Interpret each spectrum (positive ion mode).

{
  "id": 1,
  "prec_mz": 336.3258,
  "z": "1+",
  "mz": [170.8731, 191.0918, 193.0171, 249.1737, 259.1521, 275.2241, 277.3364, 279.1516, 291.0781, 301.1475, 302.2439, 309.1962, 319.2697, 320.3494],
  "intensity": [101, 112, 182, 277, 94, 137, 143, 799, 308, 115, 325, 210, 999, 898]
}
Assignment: Best ion formula, uncertain: C22H42NO+. This scan alone may not settle the call. Much of the strong signal is not assigned to this ion. RT 101.4 min. Energy setting: 35.

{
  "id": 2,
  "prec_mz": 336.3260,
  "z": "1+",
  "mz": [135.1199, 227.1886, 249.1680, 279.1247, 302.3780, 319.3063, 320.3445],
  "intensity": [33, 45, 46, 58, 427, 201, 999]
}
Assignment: Best ion formula, uncertain: C22H42NO+. This scan alone may not settle the call. Much of the strong signal is not assigned to this ion. RT 101.4 min. Energy setting: 35.

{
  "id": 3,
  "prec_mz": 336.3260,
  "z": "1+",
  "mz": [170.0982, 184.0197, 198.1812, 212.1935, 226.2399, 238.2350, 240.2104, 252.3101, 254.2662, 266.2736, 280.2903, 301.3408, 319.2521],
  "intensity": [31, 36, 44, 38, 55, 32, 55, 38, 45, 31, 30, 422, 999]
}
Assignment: Best ion formula, uncertain: C22H42NO+. This scan alone may not settle the call. Much of the strong signal is not assigned to this ion. RT 101.5 min. Energy setting: 35.

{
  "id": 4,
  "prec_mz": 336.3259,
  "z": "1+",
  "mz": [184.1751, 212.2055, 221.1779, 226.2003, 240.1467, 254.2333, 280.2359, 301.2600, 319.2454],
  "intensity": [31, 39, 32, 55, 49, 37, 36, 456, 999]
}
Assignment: Best ion formula, uncertain: C22H42NO+. This scan alone may not settle the call. Much of the strong signal is not assigned to this ion. RT 101.5 min. Energy setting: 35.

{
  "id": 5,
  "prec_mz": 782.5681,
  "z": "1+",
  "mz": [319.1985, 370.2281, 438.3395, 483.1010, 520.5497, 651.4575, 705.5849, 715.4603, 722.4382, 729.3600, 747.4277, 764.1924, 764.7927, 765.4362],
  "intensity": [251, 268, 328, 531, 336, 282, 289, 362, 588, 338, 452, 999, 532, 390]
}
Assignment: Best ion formula, uncertain: C44H81NO8P+. Much of the strong signal is not assigned to this ion. RT 101.6 min. Energy setting: 35.

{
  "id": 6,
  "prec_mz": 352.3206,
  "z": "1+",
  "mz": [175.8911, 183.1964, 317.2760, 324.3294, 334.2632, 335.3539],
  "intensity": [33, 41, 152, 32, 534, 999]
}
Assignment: The ion is C22H42NO2+. This scan alone may not settle the call. Much of the strong signal is not assigned to this ion. RT 102.3 min. Energy setting: 35.

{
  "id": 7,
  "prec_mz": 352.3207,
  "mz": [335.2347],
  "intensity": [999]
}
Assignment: The ion is C22H42NO2+. This scan alone may not settle the call. Much of the strong signal is not assigned to this ion. RT 102.3 min. Energy setting: 35.

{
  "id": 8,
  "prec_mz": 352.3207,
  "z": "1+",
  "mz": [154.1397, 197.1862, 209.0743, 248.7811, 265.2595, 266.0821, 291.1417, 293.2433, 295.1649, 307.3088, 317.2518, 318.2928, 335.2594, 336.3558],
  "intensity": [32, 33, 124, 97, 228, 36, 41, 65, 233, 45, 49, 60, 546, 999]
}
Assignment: The ion is C22H42NO2+. This scan alone may not settle the call. Much of the strong signal is not assigned to this ion. RT 102.4 min. Energy setting: 35.

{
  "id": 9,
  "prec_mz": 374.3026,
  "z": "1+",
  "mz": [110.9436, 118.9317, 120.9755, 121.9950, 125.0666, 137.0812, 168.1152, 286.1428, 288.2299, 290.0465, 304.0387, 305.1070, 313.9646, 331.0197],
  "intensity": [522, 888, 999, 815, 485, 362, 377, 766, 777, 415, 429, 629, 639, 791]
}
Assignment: The ion is C22H41NNaO2+. This ion alone may not settle the call. Much of the strong signal is not assigned to this ion. RT 102.4 min. Energy setting: 35.

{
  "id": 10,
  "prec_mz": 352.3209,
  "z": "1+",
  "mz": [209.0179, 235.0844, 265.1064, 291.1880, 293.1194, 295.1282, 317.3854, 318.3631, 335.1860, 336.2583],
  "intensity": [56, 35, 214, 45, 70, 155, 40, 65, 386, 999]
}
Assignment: The ion is C22H42NO2+. This scan alone may not settle the call. Much of the strong signal is not assigned to this ion. RT 102.4 min. Energy setting: 35.

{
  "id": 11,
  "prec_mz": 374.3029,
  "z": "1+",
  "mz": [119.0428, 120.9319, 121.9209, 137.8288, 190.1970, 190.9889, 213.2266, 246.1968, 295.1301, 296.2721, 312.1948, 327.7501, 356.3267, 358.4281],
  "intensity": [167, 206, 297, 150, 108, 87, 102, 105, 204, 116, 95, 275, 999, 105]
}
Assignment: The ion is C22H41NNaO2+. This ion alone may not settle the call. Much of the strong signal is not assigned to this ion. RT 102.4 min. Energy setting: 35.

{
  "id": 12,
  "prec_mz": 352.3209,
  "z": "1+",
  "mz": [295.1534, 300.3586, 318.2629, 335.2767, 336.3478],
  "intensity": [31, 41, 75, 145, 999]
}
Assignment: Best ion formula, uncertain: C22H42NO2+. Much of the strong signal is not assigned to this ion. RT 102.4 min. Energy setting: 35.

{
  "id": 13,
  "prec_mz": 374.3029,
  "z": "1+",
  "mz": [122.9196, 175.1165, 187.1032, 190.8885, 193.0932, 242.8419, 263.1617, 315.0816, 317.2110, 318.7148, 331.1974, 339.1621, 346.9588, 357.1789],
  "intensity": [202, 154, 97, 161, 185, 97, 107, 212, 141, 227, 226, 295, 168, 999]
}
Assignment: The ion is C22H41NNaO2+. This ion alone may not settle the call. Much of the strong signal is not assigned to this ion. RT 102.5 min. Energy setting: 35.

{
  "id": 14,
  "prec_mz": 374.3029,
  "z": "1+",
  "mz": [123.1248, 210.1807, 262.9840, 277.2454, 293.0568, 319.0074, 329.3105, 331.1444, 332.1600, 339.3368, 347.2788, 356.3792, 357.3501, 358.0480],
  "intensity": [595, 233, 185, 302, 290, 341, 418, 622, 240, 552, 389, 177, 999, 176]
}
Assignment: The ion is C22H41NNaO2+. This ion alone may not settle the call. Much of the strong signal is not assigned to this ion. RT 102.5 min. Energy setting: 35.

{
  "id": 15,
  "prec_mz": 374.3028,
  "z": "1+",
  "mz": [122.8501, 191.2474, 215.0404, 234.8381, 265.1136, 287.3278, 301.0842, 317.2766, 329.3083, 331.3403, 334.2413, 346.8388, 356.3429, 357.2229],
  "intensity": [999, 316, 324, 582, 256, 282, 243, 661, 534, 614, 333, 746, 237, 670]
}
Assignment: The ion is C22H41NNaO2+. This ion alone may not settle the call. Much of the strong signal is not assigned to this ion. RT 102.5 min. Energy setting: 35.

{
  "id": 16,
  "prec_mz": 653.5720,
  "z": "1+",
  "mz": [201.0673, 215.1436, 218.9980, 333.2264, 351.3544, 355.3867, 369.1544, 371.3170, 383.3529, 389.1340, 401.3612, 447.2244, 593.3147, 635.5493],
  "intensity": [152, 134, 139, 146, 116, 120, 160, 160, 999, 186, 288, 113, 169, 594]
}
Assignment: Best ion formula, uncertain: C40H77O6+. Much of the strong signal is not assigned to this ion. RT 102.8 min. Energy setting: 35.

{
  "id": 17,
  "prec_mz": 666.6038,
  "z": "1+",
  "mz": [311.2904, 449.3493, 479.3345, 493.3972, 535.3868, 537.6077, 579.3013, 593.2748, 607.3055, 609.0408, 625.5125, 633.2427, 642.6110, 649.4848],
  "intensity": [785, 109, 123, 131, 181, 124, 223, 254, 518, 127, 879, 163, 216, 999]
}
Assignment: Best ion formula, uncertain: C41H80NO5+. Much of the strong signal is not assigned to this ion. RT 103.0 min. Energy setting: 35.

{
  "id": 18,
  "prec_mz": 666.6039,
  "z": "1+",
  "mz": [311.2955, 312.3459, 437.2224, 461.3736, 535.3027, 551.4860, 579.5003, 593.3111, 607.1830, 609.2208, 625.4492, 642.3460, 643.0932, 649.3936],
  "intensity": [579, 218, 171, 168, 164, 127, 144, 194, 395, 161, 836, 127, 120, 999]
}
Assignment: Best ion formula, uncertain: C41H80NO5+. Much of the strong signal is not assigned to this ion. RT 103.0 min. Energy setting: 35.

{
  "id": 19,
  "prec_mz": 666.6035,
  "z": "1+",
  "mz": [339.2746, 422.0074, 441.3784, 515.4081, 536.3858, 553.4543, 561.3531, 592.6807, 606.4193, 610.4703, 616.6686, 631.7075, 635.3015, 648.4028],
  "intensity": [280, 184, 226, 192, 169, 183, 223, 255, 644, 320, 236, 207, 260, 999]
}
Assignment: Best ion formula, uncertain: C41H80NO5+. This scan alone may not settle the call. Much of the strong signal is not assigned to this ion. RT 103.1 min. Energy setting: 35.

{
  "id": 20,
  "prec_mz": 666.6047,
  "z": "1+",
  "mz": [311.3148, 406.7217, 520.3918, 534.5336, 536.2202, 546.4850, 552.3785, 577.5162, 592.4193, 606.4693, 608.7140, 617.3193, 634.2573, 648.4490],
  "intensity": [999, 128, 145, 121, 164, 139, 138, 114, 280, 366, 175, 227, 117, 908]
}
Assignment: Best ion formula, uncertain: C41H80NO5+. This scan alone may not settle the call. Much of the strong signal is not assigned to this ion. RT 103.1 min. Energy setting: 35.

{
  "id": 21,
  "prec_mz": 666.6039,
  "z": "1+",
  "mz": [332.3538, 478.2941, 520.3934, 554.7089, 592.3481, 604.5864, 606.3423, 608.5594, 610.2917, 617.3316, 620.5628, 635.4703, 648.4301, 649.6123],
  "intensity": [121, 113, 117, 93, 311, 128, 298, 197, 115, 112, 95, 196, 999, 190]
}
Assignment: Best ion formula, uncertain: C41H80NO5+. This scan alone may not settle the call. Much of the strong signal is not assigned to this ion. RT 103.1 min. Energy setting: 35.

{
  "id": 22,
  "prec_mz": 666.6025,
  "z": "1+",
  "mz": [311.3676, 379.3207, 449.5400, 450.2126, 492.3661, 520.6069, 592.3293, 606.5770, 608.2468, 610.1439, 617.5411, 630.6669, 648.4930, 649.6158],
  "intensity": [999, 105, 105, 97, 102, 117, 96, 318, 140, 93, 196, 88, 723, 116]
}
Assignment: Best ion formula, uncertain: C41H80NO5+. RT 103.5 min. Energy setting: 35.

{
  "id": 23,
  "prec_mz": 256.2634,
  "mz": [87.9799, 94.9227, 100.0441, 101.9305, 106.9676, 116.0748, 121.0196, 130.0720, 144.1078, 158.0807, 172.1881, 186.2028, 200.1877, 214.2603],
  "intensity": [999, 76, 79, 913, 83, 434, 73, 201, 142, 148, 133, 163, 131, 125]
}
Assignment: Best ion formula, uncertain: C16H34NO+. Much of the strong signal is not assigned to this ion. RT 104.2 min. Energy setting: 35.

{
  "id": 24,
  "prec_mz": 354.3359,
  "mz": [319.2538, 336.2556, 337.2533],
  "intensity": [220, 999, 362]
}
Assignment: Best ion formula, uncertain: C22H44NO2+. This scan alone may not settle the call. Much of the strong signal is not assigned to this ion. RT 104.5 min. Energy setting: 35.

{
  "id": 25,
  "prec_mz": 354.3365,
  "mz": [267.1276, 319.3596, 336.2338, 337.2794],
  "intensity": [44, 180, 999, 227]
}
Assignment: Best ion formula, uncertain: C22H44NO2+. This scan alone may not settle the call. Much of the strong signal is not assigned to this ion. RT 104.6 min. Energy setting: 35.

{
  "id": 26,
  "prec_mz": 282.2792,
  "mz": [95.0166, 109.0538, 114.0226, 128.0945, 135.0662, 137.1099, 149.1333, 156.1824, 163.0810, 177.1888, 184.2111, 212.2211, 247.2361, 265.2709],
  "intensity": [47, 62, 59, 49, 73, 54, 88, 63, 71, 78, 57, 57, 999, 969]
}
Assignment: Best ion formula, uncertain: C18H36NO+. Much of the strong signal is not assigned to this ion. RT 104.7 min. Energy setting: 35.

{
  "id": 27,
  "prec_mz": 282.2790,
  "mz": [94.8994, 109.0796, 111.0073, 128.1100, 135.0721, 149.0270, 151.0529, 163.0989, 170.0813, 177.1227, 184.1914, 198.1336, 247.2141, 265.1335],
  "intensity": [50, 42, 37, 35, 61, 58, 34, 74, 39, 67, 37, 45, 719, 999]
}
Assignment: Best ion formula, uncertain: C18H36NO+. Much of the strong signal is not assigned to this ion. RT 104.7 min. Energy setting: 35.

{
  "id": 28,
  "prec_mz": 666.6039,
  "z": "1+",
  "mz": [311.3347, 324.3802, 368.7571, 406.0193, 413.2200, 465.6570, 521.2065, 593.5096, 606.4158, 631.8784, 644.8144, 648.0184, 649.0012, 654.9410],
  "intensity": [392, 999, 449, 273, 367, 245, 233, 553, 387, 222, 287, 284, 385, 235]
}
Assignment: Best ion formula, uncertain: C41H80NO5+. This scan alone may not settle the call. Much of the strong signal is not assigned to this ion. RT 105.1 min. Energy setting: 35.

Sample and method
Mass spectrometer: LTQ-FT (Thermo Fisher Scientific)
This injection: a blank or control run
Title: LC-MS analysis of parsley
Accession: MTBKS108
